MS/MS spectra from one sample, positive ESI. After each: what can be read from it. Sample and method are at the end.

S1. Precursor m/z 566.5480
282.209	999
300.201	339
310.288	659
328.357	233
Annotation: Ion formula C36H72NO3+; adduct and structure open. A better scan would help confirm this. Much of the strong signal is not assigned to this ion. Elutes at 3696 s.

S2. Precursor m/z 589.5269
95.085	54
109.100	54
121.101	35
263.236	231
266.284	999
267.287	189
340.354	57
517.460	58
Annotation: Tentative formulas, best first: C37H69N2O3+ (score 0.72, explains 78%). If right, neutral C37H68N2O3, [M+H]+. Under C37H69N2O3+: fragment formulas: 517.460 C34H61O3+, 266.284 C18H36N+, 263.236 C18H31O+, 109.100 C8H13+, 95.085 C7H11+. Elutes at 3722 s.

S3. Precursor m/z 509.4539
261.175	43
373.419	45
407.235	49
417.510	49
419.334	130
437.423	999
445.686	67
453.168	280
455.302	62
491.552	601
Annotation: Ion formula probably C32H61O4+. A better scan would help confirm this. Much of the strong signal is not assigned to this ion. Elutes at 3730 s.

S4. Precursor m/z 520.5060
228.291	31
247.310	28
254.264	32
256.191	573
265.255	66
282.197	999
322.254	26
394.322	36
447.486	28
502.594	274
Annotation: Ion formula C34H66NO2+; adduct and structure open. A better scan would help confirm this. Elutes at 3746 s.

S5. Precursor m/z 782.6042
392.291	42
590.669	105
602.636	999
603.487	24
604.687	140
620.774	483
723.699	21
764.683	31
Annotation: Ion formula probably C45H85NO7P+. A better scan would help confirm this. Elutes at 3699 s.
Fragment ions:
  m/z 392.291 C20H43NO4P+

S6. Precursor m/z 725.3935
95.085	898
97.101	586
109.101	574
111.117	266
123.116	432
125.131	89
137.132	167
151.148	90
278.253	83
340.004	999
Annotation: Low-mass fragments fit 151.148 C11H19+, 137.132 C10H17+, 123.116 C9H15+, 111.117 C8H15+, 109.101 C8H13+, 97.101 C7H13+, 95.085 C7H11+. Elutes at 3735 s.

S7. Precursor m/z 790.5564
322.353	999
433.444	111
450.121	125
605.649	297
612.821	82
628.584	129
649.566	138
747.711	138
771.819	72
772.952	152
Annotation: Ion formula probably C42H81NO10P+. Elutes at 3743 s.

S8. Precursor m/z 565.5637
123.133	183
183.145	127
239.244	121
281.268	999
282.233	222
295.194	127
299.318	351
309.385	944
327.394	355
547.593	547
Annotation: Ion formula C36H73N2O2+; adduct and structure open. A better scan would help confirm this. Elutes at 3747 s.

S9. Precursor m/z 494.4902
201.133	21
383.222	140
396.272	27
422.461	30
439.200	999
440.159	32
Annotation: Ion formula C32H64NO2+; adduct and structure open. A better scan would help confirm this. Much of the strong signal is not assigned to this ion. Elutes at 3733 s.

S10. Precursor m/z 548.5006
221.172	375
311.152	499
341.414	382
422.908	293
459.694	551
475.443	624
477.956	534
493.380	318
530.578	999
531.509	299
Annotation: Ion formula probably C35H66NO3+. A better scan would help confirm this. Elutes at 3717 s.

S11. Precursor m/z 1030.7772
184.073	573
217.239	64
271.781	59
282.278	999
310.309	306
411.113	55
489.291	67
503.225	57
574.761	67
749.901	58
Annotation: Ion C61H109NO9P+, likely [M+H]+ of C61H108NO9P; structure open. Elutes at 3751 s.
Fragment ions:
  m/z 310.309 C20H40NO+
  m/z 282.278 C18H36NO+
  m/z 184.073 C5H15NO4P+
Possible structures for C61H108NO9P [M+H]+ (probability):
  CCC=CCC=CCC=CCC=CCC=CCC=CCCC(=O)OC(COC(=O)CCCCCCCCCCCCCCCCC)COP(=O)(O)OCCNC(=O)CCCCCCCCCCCCCCC 5%
  CCCCCC=CCC=CCC=CCC=CCC=CCCC(=O)OC(COC(=O)CCCCC=CCCCCCCCCCCC)COP(=O)(O)OCCNC(=O)CCCCCCCCCCCCCCC 4%
  CCC=CCC=CCC=CCC=CCC=CCC=CCCC(=O)OCC(COP(=O)(O)OCCNC(=O)CCCCCCCCCCCCCCC)OC(=O)CCCCCCCCCCCCCCCCC 4%
  CCCCCC=CCC=CCC=CCC=CCC=CCCC(=O)OCC(COP(=O)(O)OCCNC(=O)CCCCCCCCCCCCCCC)OC(=O)CCCCCCCC=CCCCCCCCC 3%
  CCCCCC=CCC=CCC=CCC=CCC=CCCC(=O)OC(COC(=O)CCCCCCCCCC=CCCCCCC)COP(=O)(O)OCCNC(=O)CCCCCCCCCCCCCCC 3%
  not listed 81%

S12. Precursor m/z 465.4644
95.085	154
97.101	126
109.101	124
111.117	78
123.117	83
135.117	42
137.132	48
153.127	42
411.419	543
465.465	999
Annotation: Ion formula probably C31H61O2+. Another ion of the same compound would help confirm this. Elutes at 3753 s.
Fragment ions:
  m/z 465.465 C31H61O2+ precursor
  m/z 411.419 C27H55O2+ (C4H6 lost)
  m/z 153.127 C10H17O+
  m/z 137.132 C10H17+
  m/z 135.117 C10H15+
  m/z 123.117 C9H15+
  m/z 111.117 C8H15+
  m/z 109.101 C8H13+
  m/z 97.101 C7H13+
  m/z 95.085 C7H11+

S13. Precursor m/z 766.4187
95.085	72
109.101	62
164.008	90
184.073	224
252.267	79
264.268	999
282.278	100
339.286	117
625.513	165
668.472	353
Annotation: Low-mass fragments fit 109.101 C8H13+, 95.085 C7H11+. Elutes at 3728 s.

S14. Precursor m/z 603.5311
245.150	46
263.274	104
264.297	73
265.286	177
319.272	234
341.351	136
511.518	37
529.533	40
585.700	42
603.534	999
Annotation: Ion formula C39H71O4+; adduct and structure open. A better scan would help confirm this. Elutes at 3719 s.

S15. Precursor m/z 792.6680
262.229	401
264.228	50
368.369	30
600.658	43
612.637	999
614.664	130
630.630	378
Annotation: Ion formula C48H90NO7+; adduct and structure open. A better scan would help confirm this. Elutes at 3709 s.

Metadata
Sample origin: Mus musculus
Instrument: LTQ Orbitrap Velos
Preparation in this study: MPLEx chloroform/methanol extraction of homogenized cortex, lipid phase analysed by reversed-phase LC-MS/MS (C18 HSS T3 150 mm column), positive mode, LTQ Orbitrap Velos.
Treatment: wild-type West Nile virus
Extract: MPLEx chloroform/methanol, lipid phase
Time: 6 days
Strain: C57BL/6J
Method: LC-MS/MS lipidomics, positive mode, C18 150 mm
Material: brain cortex
Project: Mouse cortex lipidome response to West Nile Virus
